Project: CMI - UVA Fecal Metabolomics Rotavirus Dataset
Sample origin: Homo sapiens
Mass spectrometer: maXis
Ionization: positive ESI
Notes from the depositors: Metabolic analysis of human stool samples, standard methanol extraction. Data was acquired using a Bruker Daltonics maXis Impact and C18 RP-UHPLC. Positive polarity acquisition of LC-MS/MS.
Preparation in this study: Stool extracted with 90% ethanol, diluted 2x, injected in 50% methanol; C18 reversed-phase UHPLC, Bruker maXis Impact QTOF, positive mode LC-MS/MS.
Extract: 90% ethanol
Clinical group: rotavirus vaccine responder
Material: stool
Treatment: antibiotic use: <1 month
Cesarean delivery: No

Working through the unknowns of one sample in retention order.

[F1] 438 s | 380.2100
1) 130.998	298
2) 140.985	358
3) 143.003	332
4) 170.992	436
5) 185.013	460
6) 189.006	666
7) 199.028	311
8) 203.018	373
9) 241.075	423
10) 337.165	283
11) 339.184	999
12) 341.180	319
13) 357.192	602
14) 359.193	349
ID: Reads as metal adduct ion.

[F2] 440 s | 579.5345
1) 81.070	139 [C6H9+]
2) 95.085	172 [C7H11+]
3) 97.101	207 [C7H13+]
4) 111.116	149 [C8H15+]
5) 121.101	190 [C9H13+]
6) 135.115	184
7) 149.132	222
8) 247.242	564 [C18H31+]
9) 265.254	999 [C18H33O+]
10) 266.255	208
11) 297.280	839 [C19H37O2+]
12) 298.282	154
13) 576.507	646
14) 577.512	183
ID: Tentative composition C37H71O4+.

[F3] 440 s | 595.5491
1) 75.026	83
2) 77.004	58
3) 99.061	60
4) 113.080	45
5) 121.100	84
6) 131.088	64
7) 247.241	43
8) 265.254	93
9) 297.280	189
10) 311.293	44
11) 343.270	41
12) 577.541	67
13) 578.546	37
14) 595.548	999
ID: Not annotated.

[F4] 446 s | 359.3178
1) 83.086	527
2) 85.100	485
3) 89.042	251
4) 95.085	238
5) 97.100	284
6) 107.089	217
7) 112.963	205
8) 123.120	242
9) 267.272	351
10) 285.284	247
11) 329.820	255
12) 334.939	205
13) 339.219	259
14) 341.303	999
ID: Tentative composition C21H43O4+. Much of the strong signal is not assigned to this ion.

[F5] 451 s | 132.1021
1) 85.936	32
2) 86.034	41
3) 86.096	999 [C5H12N+ (CH2O2 lost)]
4) 87.098	59
5) 88.004	36
6) 89.000	32
7) 97.010	36
8) 101.005	34
9) 106.013	41
10) 115.963	209
11) 116.977	36
12) 132.102	192 [C6H14NO2+ (precursor)]
ID: [M+H]+ of C6H13NO2; a weak lead is Leucine, CC(C)CC(N)C(=O)O or something close to it. Class: Carboxylic acids and derivatives.
Structure candidates for C6H13NO2 [M+H]+, most likely first: Leucine, CC(C)CC(N)C(=O)O 0.52; Isoleucine, CCC(C)C(N)C(=O)O 0.07; not listed 0.41

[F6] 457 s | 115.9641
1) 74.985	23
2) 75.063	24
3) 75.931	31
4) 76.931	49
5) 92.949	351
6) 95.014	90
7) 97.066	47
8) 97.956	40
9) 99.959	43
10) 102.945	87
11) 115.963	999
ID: Reads as inorganic or metal-containing ion.

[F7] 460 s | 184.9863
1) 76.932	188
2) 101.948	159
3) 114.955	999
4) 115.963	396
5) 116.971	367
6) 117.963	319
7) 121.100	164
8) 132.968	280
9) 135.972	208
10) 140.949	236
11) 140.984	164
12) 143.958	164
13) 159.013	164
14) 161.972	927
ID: Reads as inorganic or metal-containing ion. A better scan would help confirm this.

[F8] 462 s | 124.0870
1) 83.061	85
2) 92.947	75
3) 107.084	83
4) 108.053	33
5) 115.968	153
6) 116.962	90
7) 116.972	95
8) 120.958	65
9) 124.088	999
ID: Tentative composition C6H10N3+. A better scan would help confirm this.

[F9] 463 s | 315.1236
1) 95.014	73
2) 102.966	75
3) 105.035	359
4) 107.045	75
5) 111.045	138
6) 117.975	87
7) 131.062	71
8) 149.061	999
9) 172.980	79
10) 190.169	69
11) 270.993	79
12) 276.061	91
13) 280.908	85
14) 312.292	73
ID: Tentative composition C18H19O5+.

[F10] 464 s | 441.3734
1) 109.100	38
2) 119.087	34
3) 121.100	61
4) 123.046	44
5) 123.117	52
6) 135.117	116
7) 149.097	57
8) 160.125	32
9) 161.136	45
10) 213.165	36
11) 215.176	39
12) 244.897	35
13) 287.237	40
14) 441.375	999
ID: Ion formula C30H49O2+; adduct and structure open.

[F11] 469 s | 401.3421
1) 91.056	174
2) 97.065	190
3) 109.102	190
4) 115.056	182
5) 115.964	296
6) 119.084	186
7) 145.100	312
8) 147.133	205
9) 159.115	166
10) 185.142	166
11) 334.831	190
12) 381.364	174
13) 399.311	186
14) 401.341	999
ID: Tentative composition C27H45O2+. Much of the strong signal is not assigned to this ion.

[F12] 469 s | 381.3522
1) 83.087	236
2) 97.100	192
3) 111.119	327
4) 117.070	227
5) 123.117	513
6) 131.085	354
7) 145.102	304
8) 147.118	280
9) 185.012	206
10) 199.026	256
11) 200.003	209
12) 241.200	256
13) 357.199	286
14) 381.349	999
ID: Small ions: 123.117 C9H15+, 117.070 C9H9+.

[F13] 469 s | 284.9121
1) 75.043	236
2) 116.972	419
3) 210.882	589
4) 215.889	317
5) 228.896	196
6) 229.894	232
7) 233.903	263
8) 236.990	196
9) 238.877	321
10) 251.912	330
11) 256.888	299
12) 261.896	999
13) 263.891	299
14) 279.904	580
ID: Reads as inorganic or metal-containing ion.

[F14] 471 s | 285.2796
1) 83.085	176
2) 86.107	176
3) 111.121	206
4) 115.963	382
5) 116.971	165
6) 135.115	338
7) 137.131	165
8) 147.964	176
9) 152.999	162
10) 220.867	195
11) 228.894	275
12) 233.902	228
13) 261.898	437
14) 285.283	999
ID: Small ions: 83.085 C6H11+.

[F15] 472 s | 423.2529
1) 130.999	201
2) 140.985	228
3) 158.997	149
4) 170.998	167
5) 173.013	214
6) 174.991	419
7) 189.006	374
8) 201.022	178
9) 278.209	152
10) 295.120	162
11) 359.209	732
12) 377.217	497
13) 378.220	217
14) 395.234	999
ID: Unknown.

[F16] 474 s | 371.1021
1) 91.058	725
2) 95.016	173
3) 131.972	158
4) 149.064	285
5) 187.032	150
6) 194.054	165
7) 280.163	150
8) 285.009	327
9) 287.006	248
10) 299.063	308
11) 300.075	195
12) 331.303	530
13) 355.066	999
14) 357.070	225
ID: No annotation.

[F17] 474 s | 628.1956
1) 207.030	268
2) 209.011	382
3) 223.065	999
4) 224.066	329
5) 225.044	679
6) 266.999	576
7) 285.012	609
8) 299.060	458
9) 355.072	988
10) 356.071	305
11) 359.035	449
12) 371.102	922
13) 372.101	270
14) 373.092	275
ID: Reads as siloxane background ion.

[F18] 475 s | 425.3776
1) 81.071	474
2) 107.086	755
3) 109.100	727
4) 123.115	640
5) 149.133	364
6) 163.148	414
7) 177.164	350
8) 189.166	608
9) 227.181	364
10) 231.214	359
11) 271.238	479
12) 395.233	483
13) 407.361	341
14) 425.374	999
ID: Small ions: 163.148 C12H19+, 149.133 C11H17+, 107.086 C8H11+.

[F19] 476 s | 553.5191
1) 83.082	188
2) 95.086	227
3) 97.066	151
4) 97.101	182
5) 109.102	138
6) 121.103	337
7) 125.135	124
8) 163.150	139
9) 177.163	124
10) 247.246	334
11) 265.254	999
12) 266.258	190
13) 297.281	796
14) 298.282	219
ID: Tentative composition C35H69O4+. A better scan would help confirm this.

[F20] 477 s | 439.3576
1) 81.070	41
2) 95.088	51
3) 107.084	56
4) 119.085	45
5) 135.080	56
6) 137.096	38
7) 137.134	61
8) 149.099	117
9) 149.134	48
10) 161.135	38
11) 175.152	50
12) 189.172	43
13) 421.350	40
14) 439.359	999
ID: Ion formula C30H47O2+; adduct and structure open.

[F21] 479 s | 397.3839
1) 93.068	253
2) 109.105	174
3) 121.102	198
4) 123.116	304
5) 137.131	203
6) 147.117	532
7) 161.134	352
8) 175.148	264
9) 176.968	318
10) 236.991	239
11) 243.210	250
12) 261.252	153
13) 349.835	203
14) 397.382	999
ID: Ion formula C29H49+; adduct and structure open.

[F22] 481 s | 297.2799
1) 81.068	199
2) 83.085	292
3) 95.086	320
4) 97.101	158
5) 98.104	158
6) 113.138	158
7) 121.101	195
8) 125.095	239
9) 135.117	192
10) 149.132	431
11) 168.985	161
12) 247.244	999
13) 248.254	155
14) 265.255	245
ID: Ion formula C19H37O2+; adduct and structure open.

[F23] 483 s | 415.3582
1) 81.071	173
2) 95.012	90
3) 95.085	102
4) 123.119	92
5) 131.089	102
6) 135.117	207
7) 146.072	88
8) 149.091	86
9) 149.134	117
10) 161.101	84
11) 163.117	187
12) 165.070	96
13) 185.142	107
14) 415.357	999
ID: Tentative composition C28H47O2+.

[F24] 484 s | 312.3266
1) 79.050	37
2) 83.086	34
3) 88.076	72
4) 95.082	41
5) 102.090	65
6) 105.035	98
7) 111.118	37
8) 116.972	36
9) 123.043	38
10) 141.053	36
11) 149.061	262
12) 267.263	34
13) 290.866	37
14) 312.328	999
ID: Tentative composition C20H42NO+. The call may need more than this one scan.

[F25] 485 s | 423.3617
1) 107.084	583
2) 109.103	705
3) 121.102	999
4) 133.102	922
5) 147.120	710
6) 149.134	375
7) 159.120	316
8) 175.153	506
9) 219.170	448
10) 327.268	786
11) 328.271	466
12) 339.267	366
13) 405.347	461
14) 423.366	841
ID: Small ions: 133.102 C10H13+, 121.102 C9H13+.

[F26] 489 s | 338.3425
1) 81.069	77
2) 83.085	214 [C6H11+]
3) 95.085	76 [C7H11+]
4) 97.101	150 [C7H13+]
5) 109.102	89 [C8H13+]
6) 111.116	141 [C8H15+]
7) 114.091	111 [C6H12NO+]
8) 121.101	78 [C9H13+]
9) 135.117	94 [C10H15+]
10) 149.133	96 [C11H17+]
11) 163.149	82 [C12H19+]
12) 303.306	185
13) 321.317	270
14) 338.343	999 [C22H44NO+ (precursor)]
ID: Tentatively the lipid FA 22:1 amide (C22H43NO, [M+H]+).

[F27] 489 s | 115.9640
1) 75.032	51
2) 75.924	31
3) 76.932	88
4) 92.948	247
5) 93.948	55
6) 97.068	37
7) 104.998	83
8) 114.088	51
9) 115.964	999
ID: Reads as inorganic or metal-containing ion. A better scan would help confirm this.

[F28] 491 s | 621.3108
1) 147.017	92
2) 205.042	133
3) 213.167	122
4) 215.143	195 [C15H19O+]
5) 223.052	697 [C11H12O3P+]
6) 271.208	257
7) 279.117	347 [C22H15+]
8) 335.176	397
9) 453.125	230
10) 509.189	999
11) 510.188	225
12) 565.247	752 [C29H43O7P2+ (C4H8 lost)]
13) 566.251	277
14) 621.315	511 [C33H51O7P2+ (precursor)]
ID: Likely formula C33H50O7P2 ([M+H]+, ion C33H51O7P2+). A better scan would help confirm this.

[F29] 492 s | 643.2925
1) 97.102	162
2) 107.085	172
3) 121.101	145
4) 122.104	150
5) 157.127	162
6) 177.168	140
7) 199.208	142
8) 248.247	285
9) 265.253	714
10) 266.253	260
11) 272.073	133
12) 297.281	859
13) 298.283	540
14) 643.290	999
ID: Tentative composition C33H50NaO7P2+. This ion alone may not settle the call.
